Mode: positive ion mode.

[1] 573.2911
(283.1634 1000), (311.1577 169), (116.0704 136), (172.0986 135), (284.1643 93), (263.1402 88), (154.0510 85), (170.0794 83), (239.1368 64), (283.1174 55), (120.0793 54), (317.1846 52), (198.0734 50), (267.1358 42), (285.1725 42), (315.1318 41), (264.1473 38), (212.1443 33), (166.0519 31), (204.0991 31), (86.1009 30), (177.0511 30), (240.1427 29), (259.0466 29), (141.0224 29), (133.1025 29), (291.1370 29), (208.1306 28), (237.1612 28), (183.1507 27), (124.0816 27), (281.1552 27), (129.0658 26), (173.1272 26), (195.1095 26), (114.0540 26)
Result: Best ion formula, uncertain: C29H41N4O8+. This scan alone may not settle the call. Elutes at 5.1 min.
Fragment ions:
116.0704 C5H10NO2+
172.0986 C11H12N2+•
283.1174 C14H19O6+
317.1846 C18H25N2O3+

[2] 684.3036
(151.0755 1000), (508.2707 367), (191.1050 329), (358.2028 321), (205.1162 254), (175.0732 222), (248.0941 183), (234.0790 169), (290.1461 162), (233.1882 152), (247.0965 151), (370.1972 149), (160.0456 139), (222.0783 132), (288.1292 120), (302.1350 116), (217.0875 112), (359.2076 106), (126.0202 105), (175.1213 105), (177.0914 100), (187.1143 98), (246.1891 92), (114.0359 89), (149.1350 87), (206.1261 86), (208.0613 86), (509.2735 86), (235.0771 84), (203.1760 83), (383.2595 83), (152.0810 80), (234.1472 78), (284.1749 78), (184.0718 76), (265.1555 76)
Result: Best ion formula, uncertain: C33H50NO12S+. Elutes at 5.1 min.
Fragment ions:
151.0755 C9H11O2+
177.0914 C11H13O2+
187.1143 C10H19OS+
217.0875 C16H11N+•
222.0783 C8H16NO4S+
234.0790 C9H16NO4S+
246.1891 C13H28NOS+
247.0965 C14H15O4+
248.0941 C10H18NO4S+
288.1292 C9H22NO9+
302.1350 C14H22O7+•
358.2028 C18H32NO4S+
370.1972 C19H30O7+•
383.2595 C22H39O3S+
508.2707 C27H42NO6S+
Structure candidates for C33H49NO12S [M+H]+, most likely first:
CC(=CCCC1(C)CCc2cc(OC3OC(C(=O)O)C(O)C(O)C3O)c(C)c(C)c2O1)CCC=C(C)CCC(=O)NCCS(=O)(=O)O (in silico), p=0.14
other, p=0.86

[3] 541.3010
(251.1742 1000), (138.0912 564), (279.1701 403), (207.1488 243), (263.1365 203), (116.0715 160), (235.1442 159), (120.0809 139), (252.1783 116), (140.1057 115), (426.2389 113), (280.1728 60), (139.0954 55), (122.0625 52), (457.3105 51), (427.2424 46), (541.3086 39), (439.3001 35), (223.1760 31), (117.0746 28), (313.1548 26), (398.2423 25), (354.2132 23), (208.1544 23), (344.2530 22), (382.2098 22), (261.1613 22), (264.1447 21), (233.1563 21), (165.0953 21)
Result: C29H41N4O6+; most likely C29H40N4O6 as [M+H]+. No structure assigned. Elutes at 5.1 min.
Fragment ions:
120.0809 C8H10N+
138.0912 C8H12NO+
207.1488 C12H19N2O+
235.1442 C13H19N2O2+
251.1742 C14H23N2O2+
279.1701 C15H23N2O3+
426.2389 C24H32N3O4+

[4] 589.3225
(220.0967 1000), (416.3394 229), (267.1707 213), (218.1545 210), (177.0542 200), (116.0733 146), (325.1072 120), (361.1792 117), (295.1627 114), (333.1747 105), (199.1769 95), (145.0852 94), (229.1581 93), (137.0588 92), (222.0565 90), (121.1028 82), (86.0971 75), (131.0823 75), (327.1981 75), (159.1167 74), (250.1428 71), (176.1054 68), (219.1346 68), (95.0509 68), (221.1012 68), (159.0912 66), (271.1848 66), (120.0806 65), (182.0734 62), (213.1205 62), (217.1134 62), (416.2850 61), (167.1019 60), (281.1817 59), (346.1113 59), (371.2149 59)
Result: Best ion formula, uncertain: C30H45N4O8+. The call may need more than this one scan. Elutes at 5.1 min.
Fragment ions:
86.0971 C5H12N+
120.0806 C8H10N+
131.0823 C5H11N2O2+
137.0588 C8H9O2+
145.0852 C7H13O3+
159.0912 C10H11N2+
159.1167 C12H15+
167.1019 C5H15N2O4+
177.0542 C10H9O3+
218.1545 C14H20NO+
219.1346 C9H19N2O4+
220.0967 C12H14NO3+
229.1581 C16H21O+
250.1428 C14H20NO3+
267.1707 C14H23N2O3+
281.1817 C10H25N4O5+
325.1072 C19H17O5+
Structure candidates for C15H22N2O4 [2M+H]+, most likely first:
H-Tyr-Leu-OH, CC(C)CC(NC(=O)C(N)Cc1ccc(O)cc1)C(=O)O, p=0.21
H-Tyr-Ile-OH, CCC(C)C(NC(=O)C(N)Cc1ccc(O)cc1)C(=O)O, p=0.17
other, p=0.62

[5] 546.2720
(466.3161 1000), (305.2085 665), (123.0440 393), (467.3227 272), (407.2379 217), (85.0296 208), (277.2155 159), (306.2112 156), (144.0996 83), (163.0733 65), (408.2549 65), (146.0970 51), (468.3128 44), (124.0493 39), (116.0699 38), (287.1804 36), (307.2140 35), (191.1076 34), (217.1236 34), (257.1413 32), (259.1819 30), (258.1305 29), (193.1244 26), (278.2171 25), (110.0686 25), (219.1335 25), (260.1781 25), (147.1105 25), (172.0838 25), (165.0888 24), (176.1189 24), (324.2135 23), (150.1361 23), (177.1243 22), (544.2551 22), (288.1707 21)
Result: Neutral losses: SO3 to 466.3161. Fragments with one fitting formula: 123.0440 C7H7O2+. Elutes at 5.2 min.

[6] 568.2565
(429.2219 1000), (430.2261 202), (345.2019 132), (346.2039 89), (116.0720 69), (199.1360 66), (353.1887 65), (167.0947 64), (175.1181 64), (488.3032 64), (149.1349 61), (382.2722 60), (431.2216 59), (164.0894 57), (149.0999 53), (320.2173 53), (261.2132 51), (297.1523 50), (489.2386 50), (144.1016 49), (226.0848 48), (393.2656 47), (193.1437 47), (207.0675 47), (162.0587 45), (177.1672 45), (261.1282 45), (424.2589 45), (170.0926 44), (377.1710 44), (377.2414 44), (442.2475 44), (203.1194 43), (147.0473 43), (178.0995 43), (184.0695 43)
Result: Best ion formula, uncertain: C26H43NNaO9S+. Another ion of the same compound would help confirm this. Elutes at 5.2 min.

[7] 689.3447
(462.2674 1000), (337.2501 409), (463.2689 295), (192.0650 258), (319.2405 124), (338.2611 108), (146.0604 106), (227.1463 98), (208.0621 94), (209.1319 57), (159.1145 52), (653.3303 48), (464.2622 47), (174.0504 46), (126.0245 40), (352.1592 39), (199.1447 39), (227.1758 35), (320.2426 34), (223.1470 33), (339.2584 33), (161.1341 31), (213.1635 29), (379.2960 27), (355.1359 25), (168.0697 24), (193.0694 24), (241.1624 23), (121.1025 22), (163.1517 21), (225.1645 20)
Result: Best ion formula, uncertain: C36H53N2O9S+. Elutes at 5.3 min.
Fragment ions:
146.0604 C9H8NO+
192.0650 C10H10NO3+
227.1463 C13H23OS+
337.2501 C16H37N2O3S+
338.2611 C24H34O+•
Structure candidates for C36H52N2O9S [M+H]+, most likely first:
CC(CCC(=O)NCCS(=O)(=O)O)C1CCC2C3C(O)CC4CC(OC(=O)CC5C(=O)Nc6ccccc65)CCC4(C)C3CC(O)C12C (in silico), p=0.16
other, p=0.84

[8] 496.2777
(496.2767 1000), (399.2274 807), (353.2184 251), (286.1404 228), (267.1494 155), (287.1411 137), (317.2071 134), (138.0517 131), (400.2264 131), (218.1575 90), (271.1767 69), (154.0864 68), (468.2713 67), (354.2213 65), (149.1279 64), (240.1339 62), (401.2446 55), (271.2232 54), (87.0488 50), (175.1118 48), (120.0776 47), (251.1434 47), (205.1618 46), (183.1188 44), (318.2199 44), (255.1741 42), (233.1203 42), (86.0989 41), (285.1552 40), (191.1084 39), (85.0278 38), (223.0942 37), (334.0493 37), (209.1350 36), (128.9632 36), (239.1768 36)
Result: Best ion formula, uncertain: C26H39N3NaO5+. Another ion of the same compound would help confirm this. Elutes at 5.3 min.
Fragment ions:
85.0278 C4H5O2+
120.0776 C6H11NNa+
149.1279 C6H17N2O2+
154.0864 C8H12NO2+
175.1118 C12H15O+
223.0942 C10H16NaO4+
240.1339 C11H18N3O3+
251.1434 C18H19O+
255.1741 C18H23O+
267.1494 C17H19N2O+
271.1767 C15H24N2NaO+
287.1411 C19H20NaO+
353.2184 C20H30N2NaO2+
399.2274 C23H31N2O4+ loss of C3H8NNaO
401.2446 C23H33N2O4+ loss of C3H6NNaO
496.2767 C26H39N3NaO5+ (precursor)

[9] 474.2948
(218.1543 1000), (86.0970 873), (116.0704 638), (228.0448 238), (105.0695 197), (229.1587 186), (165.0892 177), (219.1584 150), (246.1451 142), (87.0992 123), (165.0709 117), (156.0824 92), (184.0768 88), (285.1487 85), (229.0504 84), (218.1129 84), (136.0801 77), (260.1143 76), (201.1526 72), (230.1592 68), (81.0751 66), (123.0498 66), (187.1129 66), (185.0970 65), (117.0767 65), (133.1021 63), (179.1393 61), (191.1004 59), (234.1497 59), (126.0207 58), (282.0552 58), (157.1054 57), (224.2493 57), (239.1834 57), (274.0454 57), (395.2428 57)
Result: Best ion formula, uncertain: C26H40N3O5+. Elutes at 5.3 min.
Fragment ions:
86.0970 C5H12N+
105.0695 C8H9+
116.0704 C5H10NO2+
165.0892 C8H11N3O+•
179.1393 C7H19N2O3+
218.1129 C8H16N3O4+
218.1543 C14H20NO+
229.1587 C16H21O+
246.1451 C10H20N3O4+
285.1487 C18H21O3+

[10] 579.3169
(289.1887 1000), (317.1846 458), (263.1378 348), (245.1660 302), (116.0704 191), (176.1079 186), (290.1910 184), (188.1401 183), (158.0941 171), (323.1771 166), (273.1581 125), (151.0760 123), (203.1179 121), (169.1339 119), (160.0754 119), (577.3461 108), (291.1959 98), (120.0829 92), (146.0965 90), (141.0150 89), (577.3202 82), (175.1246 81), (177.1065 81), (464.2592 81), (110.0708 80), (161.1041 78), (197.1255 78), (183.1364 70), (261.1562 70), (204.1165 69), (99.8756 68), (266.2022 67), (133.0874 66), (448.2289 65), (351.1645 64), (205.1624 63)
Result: C32H43N4O6+; most likely C32H42N4O6 as [M+H]+. No structure assigned. This scan alone may not settle the call. Elutes at 5.3 min.
Fragment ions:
110.0708 C5H8N3+
116.0704 C5H10NO2+
146.0965 C10H12N+
151.0760 C9H11O2+
160.0754 C10H10NO+
169.1339 C9H17N2O+
203.1179 C12H15N2O+
261.1562 C10H21N4O4+
263.1378 C14H19N2O3+
317.1846 C18H25N2O3+
351.1645 C16H23N4O5+

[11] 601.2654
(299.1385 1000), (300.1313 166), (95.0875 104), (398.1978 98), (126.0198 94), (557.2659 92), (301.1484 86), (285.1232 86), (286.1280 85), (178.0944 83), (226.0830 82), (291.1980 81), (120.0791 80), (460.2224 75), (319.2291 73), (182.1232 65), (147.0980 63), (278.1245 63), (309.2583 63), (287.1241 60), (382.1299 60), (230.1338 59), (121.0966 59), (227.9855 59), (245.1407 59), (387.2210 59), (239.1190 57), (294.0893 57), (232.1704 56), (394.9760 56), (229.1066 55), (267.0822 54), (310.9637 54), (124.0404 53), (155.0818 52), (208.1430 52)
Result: C33H37N4O7+; most likely C33H36N4O7 as [M+H]+. No structure assigned. Class: Tetrapyrroles and derivatives. This scan alone may not settle the call. Elutes at 5.4 min.
Fragment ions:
121.0966 C4H13N2O2+
155.0818 C7H11N2O2+
229.1066 C11H17O5+
285.1232 C16H17N2O3+
286.1280 C13H20NO6+
287.1241 C12H19N2O6+
299.1385 C17H19N2O3+
300.1313 C13H20N2O6+•
460.2224 C27H30N3O4+

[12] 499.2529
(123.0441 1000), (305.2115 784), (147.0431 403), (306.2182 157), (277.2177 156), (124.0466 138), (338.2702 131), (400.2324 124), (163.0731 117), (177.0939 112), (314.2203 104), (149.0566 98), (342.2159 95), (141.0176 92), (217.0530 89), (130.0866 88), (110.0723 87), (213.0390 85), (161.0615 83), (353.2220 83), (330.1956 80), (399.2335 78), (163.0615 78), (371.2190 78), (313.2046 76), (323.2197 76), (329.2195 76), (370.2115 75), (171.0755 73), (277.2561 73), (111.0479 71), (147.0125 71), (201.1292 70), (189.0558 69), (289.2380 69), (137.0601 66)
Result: Best ion formula, uncertain: C25H39O10+. Another ion of the same compound would help confirm this. Elutes at 5.4 min.
Fragment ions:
123.0441 C7H7O2+
137.0601 C8H9O2+
141.0176 C6H5O4+
147.0431 C9H7O2+
213.0390 C9H9O6+
289.2380 C16H33O4+
305.2115 C19H29O3+
306.2182 C19H30O3+•

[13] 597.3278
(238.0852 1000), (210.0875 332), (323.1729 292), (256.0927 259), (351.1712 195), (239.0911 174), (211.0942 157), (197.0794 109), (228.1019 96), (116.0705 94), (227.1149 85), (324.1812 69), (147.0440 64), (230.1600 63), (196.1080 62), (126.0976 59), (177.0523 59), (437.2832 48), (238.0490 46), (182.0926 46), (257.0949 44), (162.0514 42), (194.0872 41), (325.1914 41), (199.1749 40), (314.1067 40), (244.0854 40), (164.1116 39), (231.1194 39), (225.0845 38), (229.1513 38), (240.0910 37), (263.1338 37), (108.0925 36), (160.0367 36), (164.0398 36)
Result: Best ion formula, uncertain: C32H45N4O7+. Another ion of the same compound would help confirm this. Elutes at 5.4 min.
Fragment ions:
116.0705 C5H10NO2+
147.0440 C9H7O2+
162.0514 C4H8N3O4+
182.0926 C8H12N3O2+
196.1080 C9H14N3O2+
197.0794 C8H11N3O3+•
210.0875 C9H12N3O3+
211.0942 C9H13N3O3+•
228.1019 C14H14NO2+
238.0490 C14H8NO3+
238.0852 C15H12NO2+
256.0927 C10H14N3O5+
323.1729 C17H25NO5+•
324.1812 C17H26NO5+
325.1914 C20H25N2O2+
351.1712 C21H23N2O3+

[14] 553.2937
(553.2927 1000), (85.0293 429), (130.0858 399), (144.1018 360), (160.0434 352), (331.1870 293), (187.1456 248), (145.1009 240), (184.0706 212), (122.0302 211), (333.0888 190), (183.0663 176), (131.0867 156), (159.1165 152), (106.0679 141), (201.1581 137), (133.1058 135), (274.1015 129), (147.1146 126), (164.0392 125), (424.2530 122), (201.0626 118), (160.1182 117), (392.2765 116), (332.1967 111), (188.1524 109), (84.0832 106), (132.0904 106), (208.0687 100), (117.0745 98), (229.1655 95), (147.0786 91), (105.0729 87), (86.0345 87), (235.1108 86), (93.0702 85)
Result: Neutral losses: C5H7NO3 to 424.2530. Fragments with one fitting formula: 159.1165 C12H15+, 145.1009 C11H13+, 144.1018 C7H14NO2+, 93.0702 C7H9+. Elutes at 5.4 min.

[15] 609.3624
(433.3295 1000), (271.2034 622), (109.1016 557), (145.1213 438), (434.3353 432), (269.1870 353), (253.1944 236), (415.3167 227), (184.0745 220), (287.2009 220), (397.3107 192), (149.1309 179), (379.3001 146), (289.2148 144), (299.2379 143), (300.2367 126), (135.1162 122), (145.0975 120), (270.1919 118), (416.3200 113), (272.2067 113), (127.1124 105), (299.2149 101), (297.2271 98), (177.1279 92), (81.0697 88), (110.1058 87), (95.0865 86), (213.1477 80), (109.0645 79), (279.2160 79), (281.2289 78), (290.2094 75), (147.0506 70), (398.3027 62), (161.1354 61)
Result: Best ion formula, uncertain: C33H53O10+. This scan alone may not settle the call. Elutes at 5.5 min.
Fragment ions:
81.0697 C6H9+
109.0645 C7H9O+
109.1016 C8H13+
127.1124 C8H15O+
135.1162 C10H15+
145.1213 C8H17O2+
177.1279 C12H17O+
213.1477 C12H21O3+
253.1944 C19H25+
279.2160 C14H31O5+
287.2009 C19H27O2+
289.2148 C19H29O2+
379.3001 C27H39O+
397.3107 C27H41O2+
433.3295 C27H45O4+

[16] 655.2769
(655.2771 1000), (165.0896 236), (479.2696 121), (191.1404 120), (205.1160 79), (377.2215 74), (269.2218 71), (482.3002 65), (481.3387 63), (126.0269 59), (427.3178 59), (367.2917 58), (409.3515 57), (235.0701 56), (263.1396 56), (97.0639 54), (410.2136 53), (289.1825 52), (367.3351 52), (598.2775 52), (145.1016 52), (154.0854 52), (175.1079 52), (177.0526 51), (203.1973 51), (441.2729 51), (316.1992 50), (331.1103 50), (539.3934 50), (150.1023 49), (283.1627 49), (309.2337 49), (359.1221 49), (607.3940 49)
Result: Fragments with one fitting formula: 150.1023 C8H12N3+, 145.1016 C11H13+. Elutes at 5.5 min.

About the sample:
Organism or sample type: Mus musculus
MS platform: maXis
Preparation in this study: Fecal extracts analysed by LC-MS/MS on a maXis qTOF instrument; solvent blanks were run between samples.
Sample: treatment: antibiotics (ampicillin, vancomycin, neomycin, metronidazole) and bile acid gavage; material: feces; method: maXis qTOF, LC-MS/MS; time: week 1
Data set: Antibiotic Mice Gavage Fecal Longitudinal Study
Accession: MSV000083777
